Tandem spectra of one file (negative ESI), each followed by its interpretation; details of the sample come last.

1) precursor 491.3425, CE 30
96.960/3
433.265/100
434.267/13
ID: Candidate ion formulas, none certain: C26H51O6S- (score 0.17, explains 75%). The spectrum may be mixed. Eluted at 6.9 min.

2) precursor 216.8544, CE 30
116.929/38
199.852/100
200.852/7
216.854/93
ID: Likely inorganic or metal-containing ion. Eluted at 7.0 min.

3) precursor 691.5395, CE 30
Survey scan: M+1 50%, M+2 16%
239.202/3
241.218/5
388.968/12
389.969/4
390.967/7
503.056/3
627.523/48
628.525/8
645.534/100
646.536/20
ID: Likely inorganic or metal-containing ion. Eluted at 7.0 min.

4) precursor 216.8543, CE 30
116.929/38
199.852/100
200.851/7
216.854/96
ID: Likely inorganic or metal-containing ion. Eluted at 6.9 min.

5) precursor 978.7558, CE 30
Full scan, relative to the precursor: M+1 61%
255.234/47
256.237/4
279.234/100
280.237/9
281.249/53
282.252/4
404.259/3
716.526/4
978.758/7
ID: C57H105NO9P-; most likely C57H106NO9P as [M-H]-. No structure assigned. Likely class: Glycerophospholipids. Eluted at 7.0 min.
Possible structures for C57H106NO9P [M-H]- (probability): 19% CCCCCC=CCC=CCCCCCCCC(=O)OC(COC(=O)CCCCCCCCCCCCCCC)COP(=O)(O)OCCNC(=O)CCCCCCCCCC=CCCCCCC; 81% other

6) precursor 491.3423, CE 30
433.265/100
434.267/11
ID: Candidate ion formulas, none certain: C26H51O6S- (score 0.21, explains 74%). The spectrum may be mixed. Eluted at 7.0 min.

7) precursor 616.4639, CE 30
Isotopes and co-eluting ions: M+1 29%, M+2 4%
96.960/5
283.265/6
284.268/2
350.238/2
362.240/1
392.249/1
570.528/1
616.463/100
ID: Ion formula probably C34H66NO6S-. Eluted at 6.9 min.
Possible structures for C34H67NO6S [M-H]- (probability): 11% CCCCCCCCCCCCCC=CC(O)C(COS(=O)(=O)O)NC(=O)CCCCCCCCCCCCCCC; 5% CCCCCCCCCCCCCC=CC(O)C(CS(=O)(=O)O)NC(=O)C(O)CCCCCCCCCCCCCC; 4% CC(C)CCCCCCCC=CCCC(O)CC(=O)NC(CS(=O)(=O)O)C(O)CCCCCCCCCCCC(C)C; 4% CCCCCCCC=CCCCCCCC(O)C(=O)NC(CS(=O)(=O)O)C(O)CCCCCCCCCCCCCC (in silico); 76% other

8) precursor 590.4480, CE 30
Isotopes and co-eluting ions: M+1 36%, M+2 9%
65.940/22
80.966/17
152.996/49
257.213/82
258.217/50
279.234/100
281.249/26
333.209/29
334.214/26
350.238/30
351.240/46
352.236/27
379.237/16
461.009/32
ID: Ion formula probably C32H64NO6S-. Eluted at 7.0 min.

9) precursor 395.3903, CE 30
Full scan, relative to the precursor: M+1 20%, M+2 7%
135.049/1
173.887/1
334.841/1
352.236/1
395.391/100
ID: Ion formula C26H51O2-; adduct and structure open. Eluted at 7.0 min.

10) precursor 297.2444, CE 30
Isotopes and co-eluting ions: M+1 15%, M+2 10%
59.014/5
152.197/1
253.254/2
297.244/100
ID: Neutral losses: CO2 to 253.254. C18H33O3-; most likely C18H34O3 as [M-H]-. No structure assigned. Eluted at 6.9 min.
Possible structures for C18H34O3 [M-H]- (probability): 40% 3-pentadecyloxirane-2-carboxylic acid, CCCCCCCCCCCCCCCC1OC1C(=O)O; 60% other

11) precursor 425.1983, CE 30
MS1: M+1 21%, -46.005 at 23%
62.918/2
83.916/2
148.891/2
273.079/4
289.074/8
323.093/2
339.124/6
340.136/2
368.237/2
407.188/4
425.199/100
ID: Neutral losses: H2O to 407.188. Ion formula C25H29O6-; adduct and structure open. This scan alone may not settle the call. Eluted at 6.9 min.

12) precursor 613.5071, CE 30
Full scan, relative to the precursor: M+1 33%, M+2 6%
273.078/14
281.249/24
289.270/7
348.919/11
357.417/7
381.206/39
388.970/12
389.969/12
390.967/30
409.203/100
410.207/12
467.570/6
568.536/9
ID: Ion formula probably C36H69O7-. This scan alone may not settle the call. Eluted at 6.9 min.

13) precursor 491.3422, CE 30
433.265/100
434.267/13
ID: Candidate ion formulas, none certain: C26H51O6S- (score 0.24, explains 75%). The spectrum may be mixed. Eluted at 6.9 min.

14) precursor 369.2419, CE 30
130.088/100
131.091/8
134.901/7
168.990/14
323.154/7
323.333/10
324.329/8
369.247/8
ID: Candidate ion formulas, none certain: C19H33N2O5- (score 0.09, explains 50%). The spectrum may be mixed. Eluted at 7.0 min.

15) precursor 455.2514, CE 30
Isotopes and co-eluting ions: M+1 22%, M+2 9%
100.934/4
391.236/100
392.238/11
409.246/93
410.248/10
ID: Neutral losses: CH2O2 to 409.246, CH2O2 + H2O to 391.236. Eluted at 6.9 min.

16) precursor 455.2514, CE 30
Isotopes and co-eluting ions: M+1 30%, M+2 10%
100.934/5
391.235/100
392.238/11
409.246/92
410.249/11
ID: Neutral losses: CH2O2 to 409.246, CH2O2 + H2O to 391.235. Eluted at 7.0 min.

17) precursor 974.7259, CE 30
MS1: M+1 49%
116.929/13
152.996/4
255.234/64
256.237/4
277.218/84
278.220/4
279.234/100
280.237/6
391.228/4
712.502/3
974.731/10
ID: C57H101NO9P-; most likely C57H102NO9P as [M-H]-. No structure assigned. Eluted at 7.0 min.
Possible structures for C57H102NO9P [M-H]- (probability): 30% CCC=CCC=CCC=CCCCCCCCC(=O)OC(COC(=O)CCCCCCCCCCCCCCC)COP(=O)(O)OCCNC(=O)CCCCCCCC=CCC=CCCCCC; 10% CCC=CCC=CCC=CCCCCCCCC(=O)OCC(COP(=O)(O)OCCNC(=O)CCCCCCCC=CCC=CCCCCC)OC(=O)CCCCCCCCCCCCCCC; 60% other

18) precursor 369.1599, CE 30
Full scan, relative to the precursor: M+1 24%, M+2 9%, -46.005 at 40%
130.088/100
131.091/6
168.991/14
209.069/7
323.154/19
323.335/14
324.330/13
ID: Neutral losses: CH2O2 to 323.154. Eluted at 7.0 min.

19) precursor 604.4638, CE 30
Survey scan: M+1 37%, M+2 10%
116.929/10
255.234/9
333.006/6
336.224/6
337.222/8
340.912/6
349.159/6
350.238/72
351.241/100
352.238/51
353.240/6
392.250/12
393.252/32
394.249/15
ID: Ion formula probably C33H66NO6S-. This scan alone may not settle the call. Some main peaks are unassigned, so the spectrum may be mixed. Eluted at 7.0 min.

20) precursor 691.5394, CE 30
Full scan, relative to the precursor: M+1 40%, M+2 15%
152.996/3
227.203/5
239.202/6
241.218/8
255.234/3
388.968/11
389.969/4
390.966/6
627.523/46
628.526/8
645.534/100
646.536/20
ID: Likely inorganic or metal-containing ion. Eluted at 6.9 min.

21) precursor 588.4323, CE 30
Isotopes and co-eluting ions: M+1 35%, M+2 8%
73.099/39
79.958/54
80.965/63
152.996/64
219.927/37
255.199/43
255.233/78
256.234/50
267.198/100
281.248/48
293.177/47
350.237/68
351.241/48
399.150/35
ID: Ion formula probably C32H62NO6S-. Eluted at 6.9 min.
Possible structures for C32H63NO6S [M-H]- (probability): 14% CC(C)CCCCCCCCCC=CC(O)C(CS(=O)(=O)O)NC(=O)C(O)CCCCCCCCCCC(C)C; 3% CCCCCC=CCCCCCCC(O)C(=O)NC(CS(=O)(=O)O)C(O)CCCCCCCCCCCCCC; 83% other

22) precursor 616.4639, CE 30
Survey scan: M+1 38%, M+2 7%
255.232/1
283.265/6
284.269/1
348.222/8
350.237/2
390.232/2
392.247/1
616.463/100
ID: C34H66NO6S-; most likely C34H67NO6S as [M-H]-. No structure assigned. Likely class: Fatty Acyls. Eluted at 7.0 min.
Possible structures for C34H67NO6S [M-H]- (probability): 49% Flavocristamide A, CC(C)CCCCCCCCCC=CC(O)C(CS(=O)(=O)O)NC(=O)CC(O)CCCCCCCCCCCC(C)C; 8% CCCCCCCCCCCCC=CC(O)C(CS(=O)(=O)O)NC(=O)C(O)CCCCCCCCCCCCCCC; 43% other

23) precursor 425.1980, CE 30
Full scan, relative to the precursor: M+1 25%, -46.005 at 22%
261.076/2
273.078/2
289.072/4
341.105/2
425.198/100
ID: Ion formula probably C25H29O6-. Eluted at 7.0 min.

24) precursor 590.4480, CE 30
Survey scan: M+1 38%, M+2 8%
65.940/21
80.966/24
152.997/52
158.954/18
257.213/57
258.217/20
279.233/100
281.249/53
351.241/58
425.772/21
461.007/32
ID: Ion formula probably C32H64NO6S-. Eluted at 7.0 min.

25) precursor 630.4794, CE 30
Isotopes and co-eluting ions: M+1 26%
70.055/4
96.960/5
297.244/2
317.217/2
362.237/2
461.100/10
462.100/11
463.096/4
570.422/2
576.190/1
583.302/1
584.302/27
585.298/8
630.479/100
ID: Ion formula probably C35H68NO6S-. Eluted at 7.0 min.

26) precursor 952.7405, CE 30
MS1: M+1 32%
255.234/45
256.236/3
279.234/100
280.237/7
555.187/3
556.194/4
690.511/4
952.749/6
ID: C55H103NO9P-; most likely C55H104NO9P as [M-H]-. No structure assigned. Eluted at 6.9 min.
Possible structures for C55H104NO9P [M-H]- (probability): 30% CCCCCC=CCC=CCCCCCCCC(=O)OC(COC(=O)CCCCCCCCCCCCCCC)COP(=O)(O)OCCNC(=O)CCCCCCCCCCCCCCC; 25% CCCCCC=CCC=CCCCCCCCC(=O)OCC(COP(=O)(O)OCCNC(=O)CCCCCCCCCCCCCCC)OC(=O)CCCCCCCCCCCCCCC; 45% other

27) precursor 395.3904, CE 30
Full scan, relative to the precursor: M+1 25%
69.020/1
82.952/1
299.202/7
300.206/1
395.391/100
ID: Ion formula C26H51O2-; adduct and structure open. Eluted at 6.9 min.

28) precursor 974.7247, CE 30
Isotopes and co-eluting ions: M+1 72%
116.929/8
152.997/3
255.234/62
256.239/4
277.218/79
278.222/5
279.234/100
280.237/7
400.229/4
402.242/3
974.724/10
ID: C57H101NO9P-; most likely C57H102NO9P as [M-H]-. No structure assigned. Eluted at 6.9 min.
Possible structures for C57H102NO9P [M-H]- (probability): 30% CCC=CCC=CCC=CCCCCCCCC(=O)OC(COC(=O)CCCCCCCCCCCCCCC)COP(=O)(O)OCCNC(=O)CCCCCCCC=CCC=CCCCCC; 10% CCC=CCC=CCC=CCCCCCCCC(=O)OCC(COP(=O)(O)OCCNC(=O)CCCCCCCC=CCC=CCCCCC)OC(=O)CCCCCCCCCCCCCCC; 60% other

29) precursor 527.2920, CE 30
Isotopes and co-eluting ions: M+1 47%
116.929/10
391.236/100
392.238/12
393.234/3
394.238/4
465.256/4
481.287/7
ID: Candidate ion formulas, none certain: C25H43N4O6S- (score 0.19, explains 90%). Eluted at 6.9 min.

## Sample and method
MS platform: Thermo Orbitrap Exploris 120
Method: negative ion mode
Material: sterilized milk culture
Group: thermophile
Strain: isolate FR1
Treatment: thermophilic isolate inoculated, 55 C for 48 hours
Sample: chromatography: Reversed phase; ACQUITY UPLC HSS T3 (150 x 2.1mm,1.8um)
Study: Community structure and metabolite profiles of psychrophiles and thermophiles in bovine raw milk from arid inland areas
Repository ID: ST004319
